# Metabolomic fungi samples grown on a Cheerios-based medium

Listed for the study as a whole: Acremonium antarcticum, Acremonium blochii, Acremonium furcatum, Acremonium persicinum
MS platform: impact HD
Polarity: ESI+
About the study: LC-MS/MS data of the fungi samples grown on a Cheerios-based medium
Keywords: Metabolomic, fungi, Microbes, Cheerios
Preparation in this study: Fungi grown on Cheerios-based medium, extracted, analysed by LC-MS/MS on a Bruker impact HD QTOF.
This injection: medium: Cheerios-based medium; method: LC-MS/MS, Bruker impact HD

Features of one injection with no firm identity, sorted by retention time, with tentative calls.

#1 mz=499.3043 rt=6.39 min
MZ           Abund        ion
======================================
499.3054     100          C28H44NaO6+ (precursor)
123.0423     10
181.0854     6            C10H13O3+
197.0787     5            C8H14NaO4+
237.1095     5            C11H18NaO4+
137.0581     5
295.1537     5            C16H23O5+
253.1013     5
179.1060     4            C11H15O2+
179.0670     4            C8H12NaO3+
497.2800     4
223.0960     4            C12H15O4+
209.0755     4
255.1217     4
121.0620     3            C6H10NaO+
237.1449     3            C12H22NaO3+
251.1291     3            C14H19O4+
195.0997     3
Tentative composition C28H44NaO6+. This ion alone may not settle the call.

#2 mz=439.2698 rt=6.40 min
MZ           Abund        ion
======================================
181.0503     100          C9H9O4+
161.0602     98           C10H9O2+
207.0656     94           C11H11O4+
163.0762     67           C10H11O2+
179.0702     54           C10H11O3+
235.0605     46           C12H11O5+
133.0640     37           C9H9O+
135.0804     30           C9H11O+
189.0551     26           C11H9O3+
151.0746     25           C9H11O2+
209.0777     22
225.0759     22           C11H13O5+
181.0836     22
153.0550     21           C8H9O3+
123.0416     18
137.0590     15
135.0446     15           C8H7O2+
253.0730     14
C24H39O7+; most likely C24H38O7 as [M+H]+. No structure assigned.

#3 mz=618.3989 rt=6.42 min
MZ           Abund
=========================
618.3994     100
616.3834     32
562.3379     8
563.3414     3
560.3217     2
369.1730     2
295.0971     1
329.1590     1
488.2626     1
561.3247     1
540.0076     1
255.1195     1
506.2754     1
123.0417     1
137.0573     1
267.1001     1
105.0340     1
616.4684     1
Precursor loses C4H8 to 562.3379. Formula candidates: C33H57NNaO8+ (score 0.08, explains 93%).

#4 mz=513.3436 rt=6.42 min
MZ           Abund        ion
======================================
207.0669     100
163.0755     86           C10H11O2+
181.0496     62           C9H9O4+
253.0720     61           C12H13O6+
235.0614     56           C12H11O5+
209.0807     45
179.0694     40           C10H11O3+
225.0778     39
181.0843     38           C10H13O3+
123.0418     33
161.0595     29           C10H9O2+
137.0561     26
237.1124     23           C13H17O4+
193.0813     22
191.0732     22
179.1055     21           C11H15O2+
195.1008     19           C11H15O3+
135.0812     19           C9H11O+
C28H49O8+; most likely C28H48O8 as [M+H]+. No structure assigned. This scan alone may not settle the call.

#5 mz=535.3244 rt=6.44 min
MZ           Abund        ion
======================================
535.3248     100          C28H48NaO8+ (precursor)
479.2609     11           C24H40NaO8+
533.3752     6
480.2638     4
123.0413     4
197.0793     3
532.3864     3
293.1355     3
193.0813     3
209.0782     2
255.1214     2
223.0963     2            C12H15O4+
123.0800     2
279.1197     2
95.0857      2            C7H11+
267.1201     2
309.1306     2
195.0986     2            C9H16NaO3+
Tentative composition C28H48NaO8+. This scan alone may not settle the call.

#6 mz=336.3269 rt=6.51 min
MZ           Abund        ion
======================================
95.0855      100          C7H11+
109.1007     70           C8H13+
81.0696      50           C6H9+
135.1173     45           C10H15+
336.3287     37           C22H42NO+ (precursor)
97.1010      37           C7H13+
107.0837     27
123.1173     26           C9H15+
121.1012     26           C9H13+
133.1008     25           C10H13+
319.3010     25           C22H39O+
137.1333     25           C10H17+
149.1327     25           C11H17+
69.0709      24           C5H9+
83.0858      24           C6H11+
161.1321     23           C12H17+
147.1171     22           C11H15+
277.1406     22
Composition C22H42NO+; not identified further.

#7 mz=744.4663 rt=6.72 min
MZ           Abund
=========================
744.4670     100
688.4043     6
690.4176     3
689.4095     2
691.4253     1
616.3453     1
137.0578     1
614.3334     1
Precursor loses C4H8 to 688.4043. Formula candidates: C40H67NNaO10+ (score 0.19, explains 100%).

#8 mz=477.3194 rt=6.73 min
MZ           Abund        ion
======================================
477.3207     100          C26H46NaO6+ (precursor)
153.0551     67           C8H9O3+
171.0649     40           C8H11O4+
365.1946     21           C18H30NaO6+
475.3447     17
475.4104     15
125.0572     15           C5H10NaO2+
417.2997     14
305.1723     12           C16H26NaO4+
366.1958     11
474.3589     10
123.0420     9
417.3724     9
135.0445     8            C8H7O2+
137.0575     8
237.1445     8            C12H22NaO3+
474.4010     8
181.0818     7            C8H14NaO3+
C26H46NaO6+; most likely C26H46O6 as [M+Na]+. No structure assigned.
Candidates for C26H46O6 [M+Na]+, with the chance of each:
CCCCC(CC)COC(=O)C1CCC(OC(C)=O)CC1C(=O)OCC(CC)CCCC (in silico) 0.06
CCCCC(CC)COC(=O)C1CC(OC(C)=O)CC(C(=O)OCC(CC)CCCC)C1 (in silico) 0.04
none of these 0.90

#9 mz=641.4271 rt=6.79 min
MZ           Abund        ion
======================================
289.1444     100          C17H21O4+
215.0708     67           C13H11O3+
317.1391     66           C18H21O5+
391.2120     34
233.0818     28           C13H13O4+
363.2177     27           C21H31O5+
261.0763     25           C14H13O5+
187.0754     25           C12H11O2+
261.1493     22           C16H21O3+
243.0660     21           C14H11O4+
290.1481     18
275.1284     13           C16H19O4+
318.1422     13
335.1493     13           C18H23O6+
307.0829     12           C15H15O7+
216.0742     10
307.1542     9            C17H23O5+
392.2169     9
Tentative composition C35H61O10+. This ion alone may not settle the call.

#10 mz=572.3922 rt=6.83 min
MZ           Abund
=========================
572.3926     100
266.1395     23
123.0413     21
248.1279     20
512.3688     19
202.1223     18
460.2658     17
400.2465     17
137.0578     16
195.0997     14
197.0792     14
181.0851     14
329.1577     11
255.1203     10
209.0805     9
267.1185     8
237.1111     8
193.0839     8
Precursor loses C2H4O2 to 512.3688.

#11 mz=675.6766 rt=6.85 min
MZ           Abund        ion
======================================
338.3418     100          C22H44NO+
321.3152     20           C22H41O+
339.3463     18
181.0839     17
137.0580     17
209.0790     17
329.1564     15
303.3037     15           C22H39+
109.1010     11           C8H13+
195.0993     11
255.1210     11
123.0410     11
97.1016      10           C7H13+
237.1100     10
673.5203     10
223.0963     9
128.1075     9            C7H14NO+
322.3222     8
Composition C44H87N2O2+; not identified further. This scan alone may not settle the call.

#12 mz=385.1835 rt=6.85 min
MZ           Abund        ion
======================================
255.1210     100
123.0417     46
121.0623     36           C6H10NaO+
137.0578     35
183.0620     29           C7H12NaO4+
181.0845     27
209.0805     20
179.0690     18           C10H11O3+
195.0979     16           C9H16NaO3+
197.0784     15           C8H14NaO4+
237.1083     13           C11H18NaO4+
197.1160     13
311.1432     12           C14H24NaO6+
211.0926     11           C9H16NaO4+
383.2031     11
256.1234     10
177.0889     10           C9H14NaO2+
385.1849     10           C17H30NaO8+ (precursor)
Tentative composition C17H30NaO8+.

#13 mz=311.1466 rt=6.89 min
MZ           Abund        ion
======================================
181.0829     100          C8H14NaO3+
183.0612     31           C7H12NaO4+
309.1290     28
123.0414     25
179.0672     25           C8H12NaO3+
251.1245     23           C12H20NaO4+
123.0798     23
251.0916     22
309.1698     21
121.0621     20           C6H10NaO+
193.0834     17           C9H14NaO3+
137.0973     17
237.1077     15           C11H18NaO4+
163.0738     14
252.1344     11
139.0750     11           C8H11O2+
135.0807     11           C9H11O+
111.0815     10           C7H11O+
C14H24NaO6+; most likely C14H24O6 as [M+Na]+. No structure assigned. This scan alone may not settle the call.

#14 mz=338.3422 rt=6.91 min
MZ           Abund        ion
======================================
338.3440     100          C22H44NO+ (precursor)
83.0856      88           C6H11+
97.1008      81           C7H13+
100.0753     66           C5H10NO+
95.0851      66           C7H11+
107.0851     63           C8H11+
256.2624     57           C16H34NO+
163.1497     56
121.1000     55           C9H13+
135.1146     54
128.1064     50           C7H14NO+
209.0775     48
149.1334     47           C11H17+
303.3076     45
114.0919     45           C6H12NO+
81.0695      43           C6H9+
321.3178     41
97.0642      38           C6H9O+
C22H44NO+; most likely C22H43NO as [M+H]+. No structure assigned. Class: Fatty Acyls.

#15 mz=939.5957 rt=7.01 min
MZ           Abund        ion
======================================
939.5931     100          C56H84NaO10+ (precursor)
239.0891     4
225.0757     4            C11H13O5+
197.0798     4            C10H13O4+
279.1203     4
937.5754     4
253.1067     4            C13H17O5+
443.2256     4
407.2497     4
235.1336     4            C14H19O3+
123.0414     4
459.2246     4
209.0793     3
151.0737     3
663.3976     3            C42H56NaO5+
181.0823     3            C8H14NaO3+
309.1711     3            C17H25O5+
179.1048     3
[M+Na]+ of C56H84O10; best candidate, uncertain: CC(C)(C)c1cc(CCC(=O)OCC(CO)(COC(=O)CCc2cc(C(C)(C)C)c(O)c(C(C)(C)C)c2)COC(=O)CCc2cc(C(C)(C)C)c(O)c(C(C)(C)C)c2)cc(C(C)(C)C)c1O. This ion alone may not settle the call.

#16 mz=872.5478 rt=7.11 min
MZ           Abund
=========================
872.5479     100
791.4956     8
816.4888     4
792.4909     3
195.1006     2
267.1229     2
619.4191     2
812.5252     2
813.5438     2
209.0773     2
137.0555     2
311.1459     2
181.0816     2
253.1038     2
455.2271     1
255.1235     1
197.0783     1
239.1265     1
Precursor loses C2H4O2 to 812.5252.

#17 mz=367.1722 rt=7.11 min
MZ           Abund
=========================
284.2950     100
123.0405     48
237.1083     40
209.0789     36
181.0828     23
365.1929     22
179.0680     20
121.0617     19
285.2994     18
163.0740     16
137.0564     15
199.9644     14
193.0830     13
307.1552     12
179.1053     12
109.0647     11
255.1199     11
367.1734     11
Tentative composition C19H27O7+. This scan alone may not settle the call. Much of the strong signal is not assigned to this ion.

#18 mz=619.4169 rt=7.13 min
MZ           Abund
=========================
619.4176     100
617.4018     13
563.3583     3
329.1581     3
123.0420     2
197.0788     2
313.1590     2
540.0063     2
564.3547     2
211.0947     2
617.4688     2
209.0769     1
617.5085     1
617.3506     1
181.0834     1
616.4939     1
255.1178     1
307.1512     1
Formula candidates: C34H60NaO8+ (score 0.14, explains 73%).

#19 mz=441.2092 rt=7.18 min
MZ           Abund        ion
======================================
123.0419     100
237.1105     58
295.1528     39
251.1235     39           C12H20NaO4+
197.0791     39
137.0564     36
181.0830     35           C8H14NaO3+
223.0952     35
255.1207     34
237.1450     34           C12H22NaO3+
267.1217     33
193.0847     31           C11H13O3+
195.1005     27           C11H15O3+
209.0764     27
177.0883     25           C9H14NaO2+
235.1281     23           C12H20NaO3+
441.2111     22           C20H34NaO9+ (precursor)
164.0792     20
C20H34NaO9+; most likely C20H34O9 as [M+Na]+. No structure assigned.

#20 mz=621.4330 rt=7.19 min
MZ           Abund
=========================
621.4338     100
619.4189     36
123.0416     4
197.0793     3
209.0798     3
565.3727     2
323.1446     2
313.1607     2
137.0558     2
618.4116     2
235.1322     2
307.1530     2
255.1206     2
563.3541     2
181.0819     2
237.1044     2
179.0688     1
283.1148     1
Formula candidates: C34H62NaO8+ (score 0.09, explains 96%).

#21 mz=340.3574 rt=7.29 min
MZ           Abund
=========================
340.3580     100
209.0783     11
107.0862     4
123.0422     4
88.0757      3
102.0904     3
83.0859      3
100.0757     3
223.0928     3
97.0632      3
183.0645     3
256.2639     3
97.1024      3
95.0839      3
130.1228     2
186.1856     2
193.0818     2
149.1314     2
Tentative composition C22H46NO+. This scan alone may not settle the call.

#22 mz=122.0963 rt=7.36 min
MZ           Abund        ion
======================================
122.0957     100          C8H12N+ (precursor)
106.0646     27           C7H8N+
79.0541      21           C6H7+
107.0727     18
120.0810     13
105.0450     12
81.0675      5
77.0391      5            C6H5+
95.0507      5
92.0517      4
80.0589      4
93.0642      3
94.0670      3
96.0504      3
95.0821      2
C8H12N+; most likely C8H11N as [M+H]+. No structure assigned.
Candidates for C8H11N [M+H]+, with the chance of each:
2,4,6-Trimethylpyridine, Cc1cc(C)nc(C)c1 0.21
3,5-Xylidine, Cc1cc(C)cc(N)c1 0.04
2,3-Xylidine, Cc1cccc(N)c1C 0.03
2,4-Dimethylaniline, Cc1ccc(N)c(C)c1 0.03
none of these 0.69

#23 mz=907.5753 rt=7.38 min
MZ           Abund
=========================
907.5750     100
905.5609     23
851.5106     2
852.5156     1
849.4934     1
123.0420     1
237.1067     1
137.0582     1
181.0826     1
Tentative composition C48H84NaO14+. This scan alone may not settle the call.

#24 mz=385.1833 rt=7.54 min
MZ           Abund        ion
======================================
255.1199     100          C11H20NaO5+
123.0416     53
183.0631     40           C7H12NaO4+
137.0562     37
181.0841     29
197.0771     23           C8H14NaO4+
179.0682     22           C8H12NaO3+
237.1093     18           C11H18NaO4+
121.0617     17           C6H10NaO+
138.0663     14
385.1833     12           C17H30NaO8+ (precursor)
383.2010     11
195.0963     10
251.1237     9            C12H20NaO4+
179.1081     9
139.0711     9
184.0679     9
122.0673     8
Tentative composition C17H30NaO8+.

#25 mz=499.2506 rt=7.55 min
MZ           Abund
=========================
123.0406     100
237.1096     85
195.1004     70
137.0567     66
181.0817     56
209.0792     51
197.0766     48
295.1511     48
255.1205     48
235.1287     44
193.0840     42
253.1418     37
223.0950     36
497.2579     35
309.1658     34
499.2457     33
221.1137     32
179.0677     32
Formula candidates: C23H40NaO10+ (score 0.13, explains 96%).
